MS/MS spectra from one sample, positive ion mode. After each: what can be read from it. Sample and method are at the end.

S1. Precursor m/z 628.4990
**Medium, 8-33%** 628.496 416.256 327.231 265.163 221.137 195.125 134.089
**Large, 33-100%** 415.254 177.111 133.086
C32H70NO10+; most likely C32H66O10 as [M+NH4]+. No structure assigned. Class: Organooxygen compounds. Confidence 0.76. Retention 535 s.
Candidates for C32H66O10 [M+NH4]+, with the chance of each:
- CCCCCCCCCCCCCCOCCOCCOCCOCCOCCOCCOCCOCCOCCO (0.44)
- CC(C)(C)OCCCCCCCCCCCCOCCOCCOCCOCCOCCOCCOCCOCCO (0.05)
- something else (0.51)
Annotated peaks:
- 133.086 = C6H13O3+
- 177.111 = C8H17O4+
- 221.137 = C10H21O5+
- 265.163 = C12H25O6+
- 327.231 = C22H31O2+
- 415.254 = C18H39O10+
- 628.496 = C32H70NO10+ (precursor)

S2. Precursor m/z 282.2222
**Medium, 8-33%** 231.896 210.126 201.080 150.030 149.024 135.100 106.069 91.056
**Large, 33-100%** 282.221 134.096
Ion formula probably C20H28N+. Retention 605 s.

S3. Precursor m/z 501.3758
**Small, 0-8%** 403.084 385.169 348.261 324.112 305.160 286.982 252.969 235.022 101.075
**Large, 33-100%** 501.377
Ion formula probably C26H54NaO7+. Another ion of the same compound would help confirm this. Retention 543 s.

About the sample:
Species: Homo sapiens
Acquired on: maXis
Preparation in this study: C18 reversed-phase LC-MS/MS, positive polarity, maXis instrument.
Method: C18 LC-MS/MS, positive mode, maXis
Clinical group: inflammatory bowel disease
Material: stool
Project: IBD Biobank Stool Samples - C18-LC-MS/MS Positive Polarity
